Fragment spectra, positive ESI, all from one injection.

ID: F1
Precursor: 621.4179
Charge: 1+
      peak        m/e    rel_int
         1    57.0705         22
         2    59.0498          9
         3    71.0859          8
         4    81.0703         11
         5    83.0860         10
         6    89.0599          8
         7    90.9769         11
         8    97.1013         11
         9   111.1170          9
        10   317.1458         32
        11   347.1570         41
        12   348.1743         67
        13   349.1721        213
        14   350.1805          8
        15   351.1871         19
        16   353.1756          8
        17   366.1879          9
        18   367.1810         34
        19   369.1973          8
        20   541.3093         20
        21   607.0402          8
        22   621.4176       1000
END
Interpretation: Composition C30H62NaO11+; not identified further. Another ion of the same compound would help confirm this. RT = 39.3 min

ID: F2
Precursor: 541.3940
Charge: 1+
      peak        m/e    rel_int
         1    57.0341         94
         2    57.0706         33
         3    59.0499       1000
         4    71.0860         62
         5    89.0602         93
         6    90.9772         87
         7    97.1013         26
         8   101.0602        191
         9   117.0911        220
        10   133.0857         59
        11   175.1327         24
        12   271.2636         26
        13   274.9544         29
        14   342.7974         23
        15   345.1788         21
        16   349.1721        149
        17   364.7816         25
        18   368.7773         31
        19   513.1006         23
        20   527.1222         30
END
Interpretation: Tentatively PPG (9), CC(O)COC(C)COC(C)COC(C)COC(C)COC(C)COC(C)COC(C)COC(C)CO (C27H56O10, [M+H]+). RT = 39.3 min.
Annotated peaks: 57.0341 = C3H5O+ | 59.0499 = C3H7O+ | 71.0860 = C5H11+ | 89.0602 = C4H9O2+ | 101.0602 = C5H9O2+ | 117.0911 = C6H13O2+ | 133.0857 = C6H13O3+
Chance of each structure for C27H56O10 [M+H]+: PPG (9), CC(O)COC(C)COC(C)COC(C)COC(C)COC(C)COC(C)COC(C)COC(C)CO (0.61) | none of these (0.39)

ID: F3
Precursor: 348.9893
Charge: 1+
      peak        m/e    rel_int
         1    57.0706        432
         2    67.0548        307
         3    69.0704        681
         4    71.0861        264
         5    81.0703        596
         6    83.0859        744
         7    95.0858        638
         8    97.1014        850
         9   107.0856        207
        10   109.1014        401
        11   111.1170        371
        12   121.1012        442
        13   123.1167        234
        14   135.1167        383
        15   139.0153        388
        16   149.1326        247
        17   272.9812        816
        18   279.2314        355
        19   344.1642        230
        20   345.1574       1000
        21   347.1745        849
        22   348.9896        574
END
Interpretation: Low-mass fragments fit 135.1167 C10H15+, 123.1167 C9H15+, 121.1012 C9H13+, 111.1170 C8H15+, 109.1014 C8H13+, 107.0856 C8H11+, 97.1014 C7H13+, 95.0858 C7H11+, 83.0859 C6H11+, 81.0703 C6H9+, 71.0861 C5H11+, 69.0704 C5H9+, 67.0548 C5H7+. RT = 39.3 min

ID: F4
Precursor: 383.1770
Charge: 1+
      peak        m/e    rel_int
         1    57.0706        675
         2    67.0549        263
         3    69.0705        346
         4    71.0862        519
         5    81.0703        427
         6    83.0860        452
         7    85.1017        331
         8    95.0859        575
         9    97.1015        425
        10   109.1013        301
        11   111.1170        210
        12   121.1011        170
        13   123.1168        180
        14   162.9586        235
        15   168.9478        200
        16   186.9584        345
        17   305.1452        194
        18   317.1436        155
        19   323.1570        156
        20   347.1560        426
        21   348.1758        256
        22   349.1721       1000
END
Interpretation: Mass differences fit 2 H2O to 347.1560, C2H4O2 to 323.1570. Low-mass fragments fit 123.1168 C9H15+, 121.1011 C9H13+, 111.1170 C8H15+, 109.1013 C8H13+, 97.1015 C7H13+, 95.0859 C7H11+, 85.1017 C6H13+, 83.0860 C6H11+, 81.0703 C6H9+, 71.0862 C5H11+, 69.0705 C5H9+, 67.0549 C5H7+. RT = 39.3 min

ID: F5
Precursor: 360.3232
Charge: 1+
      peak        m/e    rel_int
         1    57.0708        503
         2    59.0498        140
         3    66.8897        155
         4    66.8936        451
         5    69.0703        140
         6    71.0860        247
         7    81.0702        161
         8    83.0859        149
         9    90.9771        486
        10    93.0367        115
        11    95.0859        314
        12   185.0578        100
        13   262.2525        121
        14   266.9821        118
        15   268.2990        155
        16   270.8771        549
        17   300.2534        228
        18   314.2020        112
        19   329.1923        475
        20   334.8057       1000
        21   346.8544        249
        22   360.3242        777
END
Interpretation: Composition C22H43NNaO+; not identified further. Another ion of the same compound would help confirm this. RT = 39.3 min

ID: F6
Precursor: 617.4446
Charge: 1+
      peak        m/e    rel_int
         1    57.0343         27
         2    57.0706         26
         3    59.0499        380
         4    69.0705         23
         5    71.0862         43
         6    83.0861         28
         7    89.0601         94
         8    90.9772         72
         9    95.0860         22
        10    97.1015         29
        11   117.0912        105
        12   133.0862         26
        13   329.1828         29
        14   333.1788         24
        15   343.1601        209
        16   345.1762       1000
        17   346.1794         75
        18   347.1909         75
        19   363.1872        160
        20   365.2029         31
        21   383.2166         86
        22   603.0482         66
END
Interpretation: Low-mass fragments fit 117.0912 C6H13O2+, 89.0601 C4H9O2+. RT = 39.4 min

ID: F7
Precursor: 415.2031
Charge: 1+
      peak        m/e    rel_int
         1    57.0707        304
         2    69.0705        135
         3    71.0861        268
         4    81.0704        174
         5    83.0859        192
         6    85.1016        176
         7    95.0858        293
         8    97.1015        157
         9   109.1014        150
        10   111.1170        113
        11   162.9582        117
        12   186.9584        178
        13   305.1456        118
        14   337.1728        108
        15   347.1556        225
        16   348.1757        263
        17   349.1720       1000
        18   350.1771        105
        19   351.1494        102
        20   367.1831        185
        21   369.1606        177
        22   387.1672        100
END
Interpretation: Low-mass fragments fit 111.1170 C8H15+, 109.1014 C8H13+, 97.1015 C7H13+, 95.0858 C7H11+, 85.1016 C6H13+, 83.0859 C6H11+, 81.0704 C6H9+, 71.0861 C5H11+, 69.0705 C5H9+. RT = 39.4 min

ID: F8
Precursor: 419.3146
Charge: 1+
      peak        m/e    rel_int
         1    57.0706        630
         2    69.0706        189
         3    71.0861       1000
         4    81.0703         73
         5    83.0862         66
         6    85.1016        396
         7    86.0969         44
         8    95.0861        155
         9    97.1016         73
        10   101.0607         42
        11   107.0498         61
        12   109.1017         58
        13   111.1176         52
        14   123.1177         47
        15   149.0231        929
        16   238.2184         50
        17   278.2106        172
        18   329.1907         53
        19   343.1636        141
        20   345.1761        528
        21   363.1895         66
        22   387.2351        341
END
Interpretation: Likely formula C26H42O4 ([M+H]+, ion C26H43O4+). RT = 39.4 min.
Annotated peaks: 57.0706 = C4H9+ | 69.0706 = C5H9+ | 71.0861 = C5H11+ | 81.0703 = C6H9+ | 83.0862 = C6H11+ | 85.1016 = C6H13+ | 95.0861 = C7H11+ | 97.1016 = C7H13+ | 101.0607 = C5H9O2+ | 107.0498 = C7H7O+ | 109.1017 = C8H13+ | 111.1176 = C8H15+ | 123.1177 = C9H15+ | 149.0231 = C8H5O3+
Chance of each structure for C26H42O4 [M+H]+: Maxacalcitol, C=C1C(=CC=C2CCCC3(C)C2CCC3C(C)OCCC(C)(C)O)CC(O)CC1O (0.08) | Diisononyl phthalate, CC(C)CCCCCCOC(=O)c1ccccc1C(=O)OCCCCCCC(C)C (0.06) | none of these (0.86)

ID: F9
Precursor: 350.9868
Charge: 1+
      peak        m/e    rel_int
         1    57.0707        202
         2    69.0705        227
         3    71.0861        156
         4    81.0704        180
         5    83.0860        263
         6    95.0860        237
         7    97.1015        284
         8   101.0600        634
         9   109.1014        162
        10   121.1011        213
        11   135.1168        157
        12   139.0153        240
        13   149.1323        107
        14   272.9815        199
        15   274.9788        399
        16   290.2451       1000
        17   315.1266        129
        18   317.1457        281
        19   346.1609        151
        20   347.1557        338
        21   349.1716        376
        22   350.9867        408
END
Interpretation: Low-mass fragments fit 135.1168 C10H15+, 121.1011 C9H13+, 109.1014 C8H13+, 101.0600 C5H9O2+, 97.1015 C7H13+, 95.0860 C7H11+, 83.0860 C6H11+, 81.0704 C6H9+, 71.0861 C5H11+, 69.0705 C5H9+. RT = 39.5 min

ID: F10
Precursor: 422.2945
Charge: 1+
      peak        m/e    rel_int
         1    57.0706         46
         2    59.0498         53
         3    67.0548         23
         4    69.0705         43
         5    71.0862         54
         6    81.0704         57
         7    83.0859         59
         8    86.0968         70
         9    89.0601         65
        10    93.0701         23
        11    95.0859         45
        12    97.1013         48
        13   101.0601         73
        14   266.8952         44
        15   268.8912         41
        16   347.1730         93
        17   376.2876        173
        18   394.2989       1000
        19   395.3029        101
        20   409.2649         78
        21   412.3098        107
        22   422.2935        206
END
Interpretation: Low-mass fragments fit 101.0601 C5H9O2+, 89.0601 C4H9O2+, 86.0968 C5H12N+, 83.0859 C6H11+, 81.0704 C6H9+, 71.0862 C5H11+, 59.0498 C3H7O+. RT = 39.5 min

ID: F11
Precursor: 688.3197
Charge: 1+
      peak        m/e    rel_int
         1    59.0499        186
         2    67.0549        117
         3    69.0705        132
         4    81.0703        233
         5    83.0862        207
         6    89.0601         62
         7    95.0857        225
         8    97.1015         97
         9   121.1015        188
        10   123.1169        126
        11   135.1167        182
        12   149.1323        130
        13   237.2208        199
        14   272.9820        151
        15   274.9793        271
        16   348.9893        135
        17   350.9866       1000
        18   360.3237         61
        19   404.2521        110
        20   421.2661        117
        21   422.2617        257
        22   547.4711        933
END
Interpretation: Low-mass fragments fit 123.1169 C9H15+, 121.1015 C9H13+, 97.1015 C7H13+, 95.0857 C7H11+, 89.0601 C4H9O2+, 83.0862 C6H11+, 81.0703 C6H9+, 69.0705 C5H9+, 67.0549 C5H7+. RT = 39.6 min

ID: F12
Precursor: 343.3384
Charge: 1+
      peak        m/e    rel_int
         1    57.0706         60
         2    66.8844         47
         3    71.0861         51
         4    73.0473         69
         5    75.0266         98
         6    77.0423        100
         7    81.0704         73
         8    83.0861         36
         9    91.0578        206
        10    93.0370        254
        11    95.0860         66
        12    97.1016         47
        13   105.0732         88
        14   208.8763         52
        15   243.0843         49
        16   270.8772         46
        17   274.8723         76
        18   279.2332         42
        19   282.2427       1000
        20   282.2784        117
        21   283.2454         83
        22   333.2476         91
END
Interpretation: Low-mass fragments fit 95.0860 C7H11+, 81.0704 C6H9+, 71.0861 C5H11+. RT = 39.6 min

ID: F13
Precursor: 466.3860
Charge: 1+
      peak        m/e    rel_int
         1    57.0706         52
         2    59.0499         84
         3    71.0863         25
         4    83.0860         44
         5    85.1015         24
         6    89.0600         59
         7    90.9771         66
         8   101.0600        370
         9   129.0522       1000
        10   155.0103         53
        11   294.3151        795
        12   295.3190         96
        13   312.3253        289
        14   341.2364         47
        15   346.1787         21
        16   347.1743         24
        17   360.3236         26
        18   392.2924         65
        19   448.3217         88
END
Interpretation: Low-mass fragments fit 101.0600 C5H9O2+, 89.0600 C4H9O2+. RT = 39.6 min

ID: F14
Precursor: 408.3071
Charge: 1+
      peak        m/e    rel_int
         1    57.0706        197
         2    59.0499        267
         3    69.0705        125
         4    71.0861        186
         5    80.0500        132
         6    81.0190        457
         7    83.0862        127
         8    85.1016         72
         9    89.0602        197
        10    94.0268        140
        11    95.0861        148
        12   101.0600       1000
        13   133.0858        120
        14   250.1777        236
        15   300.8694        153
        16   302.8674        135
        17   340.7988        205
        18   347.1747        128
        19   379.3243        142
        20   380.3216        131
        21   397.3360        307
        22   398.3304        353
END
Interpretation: Low-mass fragments fit 133.0858 C6H13O3+, 101.0600 C5H9O2+, 95.0861 C7H11+, 89.0602 C4H9O2+, 85.1016 C6H13+, 83.0862 C6H11+, 80.0500 C5H6N+, 71.0861 C5H11+, 69.0705 C5H9+, 57.0706 C4H9+. Often a marker: 89.0602 (polyethylene glycol unit); isomers are possible. RT = 39.6 min

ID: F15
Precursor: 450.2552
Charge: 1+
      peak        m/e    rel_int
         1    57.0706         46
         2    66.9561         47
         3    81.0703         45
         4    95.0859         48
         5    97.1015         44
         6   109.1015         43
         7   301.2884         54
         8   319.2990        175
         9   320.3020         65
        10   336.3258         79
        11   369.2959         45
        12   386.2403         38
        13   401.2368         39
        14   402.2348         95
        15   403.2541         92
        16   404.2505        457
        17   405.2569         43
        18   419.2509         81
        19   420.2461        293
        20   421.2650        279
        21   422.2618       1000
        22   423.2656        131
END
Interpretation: Mass differences fit CO to 422.2618, CH2O to 420.2461, CH2O2 to 404.2505. RT = 39.7 min

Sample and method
Organism: Bathymodiolus brooksi
Instrument: Q Exactive
Study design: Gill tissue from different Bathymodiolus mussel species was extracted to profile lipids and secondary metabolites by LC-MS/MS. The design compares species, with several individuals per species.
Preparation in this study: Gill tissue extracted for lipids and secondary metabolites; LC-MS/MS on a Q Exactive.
Material: gill tissue
Study: Bathymodiolus comp
